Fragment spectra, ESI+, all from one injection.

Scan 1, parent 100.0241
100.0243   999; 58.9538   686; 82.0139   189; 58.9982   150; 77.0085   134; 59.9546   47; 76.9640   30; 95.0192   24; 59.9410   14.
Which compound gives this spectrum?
Reads as magnesium adduct ion (MgC2H6NO2+). (p = 0.74). It comes off at 15 s.

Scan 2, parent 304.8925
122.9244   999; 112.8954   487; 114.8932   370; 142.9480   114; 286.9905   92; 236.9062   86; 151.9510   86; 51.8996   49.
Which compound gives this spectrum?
Likely inorganic or metal-containing ion. (p = 0.80). It comes off at 15 s.

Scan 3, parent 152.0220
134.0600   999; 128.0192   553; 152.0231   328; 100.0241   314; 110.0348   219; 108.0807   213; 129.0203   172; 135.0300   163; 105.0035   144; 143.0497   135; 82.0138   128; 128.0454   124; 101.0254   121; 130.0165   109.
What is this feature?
Ion formula probably C4H7KN3O+. This ion alone may not settle the call. It comes off at 17 s.

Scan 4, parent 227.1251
112.0506   999 [C4H6N3O+ (C4H9N3O lost)]; 114.0663   584 [C4H8N3O+ (C4H7N3O lost)]; 116.0706   281 [C5H10NO2+ (C3H5N5 lost)]; 172.9521   197; 185.0044   172; 101.0598   167; 126.0548   162; 147.0248   161; 84.0446   156 [C4H6NO+ (C4H9N5O lost)]; 184.0600   156; 108.0443   132; 70.0656   127 [C4H8N+ (C4H7N5O2 lost)]; 154.9412   126; 119.0299   97.
Best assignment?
Ion formula probably C8H15N6O2+. The call may need more than this one scan. (p = 0.77). It comes off at 19 s.

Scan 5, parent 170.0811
152.0706   999 [C8H10NO2+ (H2O lost)]; 170.0810   283 [C8H12NO3+ precursor]; 134.0599   232 [C8H8NO+ (2 H2O lost)]; 125.0710   60; 126.0549   46 [C6H8NO2+ (C2H4O lost)]; 153.0747   44; 96.0681   37; 114.0661   37; 109.0762   33; 108.0444   30; 141.0403   28.
What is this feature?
Likely pyridoxine, Cc1ncc(CO)c(CO)c1O (C8H11NO3, [M+H]+). (p = 0.80). It comes off at 19 s.
Ranked candidates for C8H11NO3 [M+H]+: pyridoxine, Cc1ncc(CO)c(CO)c1O, p=80%; other, p=20%

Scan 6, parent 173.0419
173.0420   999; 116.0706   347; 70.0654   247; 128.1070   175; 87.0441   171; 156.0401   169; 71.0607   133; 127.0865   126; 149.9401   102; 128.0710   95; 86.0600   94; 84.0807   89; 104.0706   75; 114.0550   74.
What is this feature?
Small ions: 87.0441 C4H7O2+. It comes off at 20 s.

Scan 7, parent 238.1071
238.1076   999 [C12H16NO4+ precursor]; 138.0549   887 [C7H8NO2+ (C5H8O2 lost)]; 101.0598   478 [C5H9O2+ (C7H7NO2 lost)]; 146.0599   384 [C9H8NO+ (C3H8O3 lost)]; 55.0548   215 [C4H7+ (C8H9NO4 lost)]; 152.0709   190 [C8H10NO2+ (C4H6O2 lost)]; 87.0442   164 [C4H7O2+ (C8H9NO2 lost)]; 83.0493   154 [C5H7O+ (C7H9NO3 lost)]; 139.0864   94; 139.0504   89; 147.0638   74; 220.0981   68; 84.0807   54 [C5H10N+ (C7H6O4 lost)]; 221.0944   51.
Best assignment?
C12H16NO4+; most likely C12H15NO4 as [M+H]+. No structure assigned. (p = 0.81). It comes off at 22 s.

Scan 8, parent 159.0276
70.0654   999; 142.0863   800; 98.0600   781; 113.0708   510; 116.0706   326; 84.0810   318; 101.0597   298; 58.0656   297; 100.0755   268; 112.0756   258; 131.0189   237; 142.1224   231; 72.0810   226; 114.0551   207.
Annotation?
Ion formula C5H4N4NaO+; adduct and structure open. This ion alone may not settle the call. Much of the strong signal is not assigned to this ion. It comes off at 23 s.

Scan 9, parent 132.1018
86.0965   999 [C5H12N+ (CH2O2 lost)]; 90.0550   230 [C3H8NO2+ (C3H6 lost)]; 132.1019   42 [C6H14NO2+ precursor]; 69.0702   41 [C5H9+ (CH5NO2 lost)]; 90.9032   35; 87.0997   32; 72.9374   22.
Identity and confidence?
[M+H]+ of C6H13NO2; a weak lead is Leucine, CC(C)CC(N)C(=O)O or something close to it. (p = 0.55). It comes off at 23 s.
Ranked candidates for C6H13NO2 [M+H]+: Leucine, CC(C)CC(N)C(=O)O, p=55%; Isoleucine, CCC(C)C(N)C(=O)O, p=6%; other, p=39%

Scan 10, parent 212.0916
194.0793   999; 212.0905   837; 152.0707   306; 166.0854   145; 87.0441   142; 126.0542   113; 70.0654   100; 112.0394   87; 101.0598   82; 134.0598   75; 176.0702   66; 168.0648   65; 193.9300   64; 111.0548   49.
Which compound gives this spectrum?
C10H14NO4+; most likely C10H13NO4 as [M+H]+. No structure assigned. It comes off at 24 s.

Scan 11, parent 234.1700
234.1700   999 [C11H24NO4+ precursor]; 216.1595   532 [C11H22NO3+ (H2O lost)]; 172.9521   297; 101.0597   290 [C5H9O2+ (C6H15NO2 lost)]; 188.1276   220 [C9H18NO3+ (C2H6O lost)]; 99.0802   218 [C6H11O+ (C5H13NO3 lost)]; 118.0864   199 [C5H12NO2+ (C6H12O2 lost)]; 174.1121   175 [C8H16NO3+ (C3H8O lost)]; 198.1483   172 [C11H20NO2+ (2 H2O lost)]; 162.1023   148; 154.9419   134; 81.0701   116 [C6H9+ (C5H15NO4 lost)]; 100.0758   113 [C5H10NO+ (C6H14O3 lost)]; 216.1238   110.
Best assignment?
C11H24NO4+; most likely C11H23NO4 as [M+H]+. No structure assigned. (p = 0.71). It comes off at 25 s.

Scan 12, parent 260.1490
114.0662   999; 144.1018   610 [C7H14NO2+ (C5H8O3 lost)]; 86.0965   417 [C5H12N+ (C7H10O5 lost)]; 130.0863   361 [C6H12NO2+ (C6H10O3 lost)]; 260.1521   337 [C12H22NO5+ precursor]; 84.0810   313 [C5H10N+ (C7H12O5 lost)]; 126.0913   176 [C7H12NO+ (C5H10O4 lost)]; 129.1023   123; 101.0597   115 [C5H9O2+ (C7H13NO3 lost)]; 242.1752   93; 112.0755   86 [C6H10NO+ (C6H12O4 lost)]; 148.0604   83 [C5H10NO4+ (C7H12O lost)]; 228.0978   82; 98.0964   80 [C6H12N+ (C6H10O5 lost)].
What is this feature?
Ion formula C12H22NO5+; adduct and structure open. Likely class: Carboxylic acids and derivatives. (p = 0.95). It comes off at 26 s.

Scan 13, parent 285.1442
285.1442   999 [C13H21N2O5+ precursor]; 164.9206   242; 153.0402   217; 142.0863   144 [C7H12NO2+ (C6H9NO3 lost)]; 267.1343   109 [C13H19N2O4+ (H2O lost)]; 100.0757   103 [C5H10NO+ (C8H11NO4 lost)]; 70.0656   88 [C4H8N+]; 239.1390   84 [C12H19N2O3+ (CH2O2 lost)]; 84.0806   84 [C5H10N+]; 116.0704   80 [C5H10NO2+ (C8H11NO3 lost)]; 98.0600   74 [C5H8NO+ (C8H13NO4 lost)]; 182.0444   72 [C8H8NO4+ (C5H13NO lost)]; 87.0442   71 [C4H7O2+ (C9H14N2O3 lost)]; 152.0567   65.
Which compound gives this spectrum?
Ion formula probably C13H21N2O5+. Likely class: Carboxylic acids and derivatives. This scan alone may not settle the call. (p = 0.79). It comes off at 26 s.

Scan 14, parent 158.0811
158.0813   999 [C7H12NO3+ precursor]; 112.0757   286 [C6H10NO+ (CH2O2 lost)]; 140.0706   138 [C7H10NO2+ (H2O lost)]; 125.0026   43; 112.1119   41; 84.0810   36 [C5H10N+ (C2H2O3 lost)]; 128.9509   31; 70.0654   28 [C4H8N+ (C3H4O3 lost)]; 98.0964   24; 98.0602   22 [C5H8NO+ (C2H4O2 lost)]; 106.9923   21; 114.0548   21 [C5H8NO2+ (C2H4O lost)]; 55.9348   20; 146.9615   18.
Annotation?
C7H12NO3+; most likely C7H11NO3 as [M+H]+. No structure assigned. (p = 0.82). It comes off at 27 s.

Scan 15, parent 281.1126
150.0774   999; 128.0706   795 [C6H10NO2+ (C7H7NO3 lost)]; 281.1136   587 [C13H17N2O5+ precursor]; 120.0807   390 [C8H10N+ (C5H7NO5 lost)]; 100.0757   203 [C5H10NO+ (C8H7NO4 lost)]; 150.0550   189 [C8H8NO2+ (C5H9NO3 lost)]; 101.0598   158 [C5H9O2+ (C8H8N2O3 lost)]; 263.1030   139 [C13H15N2O4+ (H2O lost)]; 129.0738   117; 152.0708   108 [C8H10NO2+ (C5H7NO3 lost)]; 55.0548   107 [C4H7+]; 163.0862   81 [C9H11N2O+ (C4H6O4 lost)]; 245.0905   79; 264.7828   69.
What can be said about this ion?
Ion formula probably C13H17N2O5+. (p = 0.59). It comes off at 27 s.

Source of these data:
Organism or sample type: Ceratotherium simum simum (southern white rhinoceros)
Mass spectrometer: Q Exactive
Preparation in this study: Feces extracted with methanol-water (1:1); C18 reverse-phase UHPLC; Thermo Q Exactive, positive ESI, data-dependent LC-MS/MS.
Material: feces
Setting: zoo
Sex: female
Extract: methanol-water (1:1)
Latitude and longitude as deposited: 32.88 N, 117.23 W
Method: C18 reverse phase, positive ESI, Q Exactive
Health: healthy
Dataset: SD Zoo - Rhino fecal samples 2019
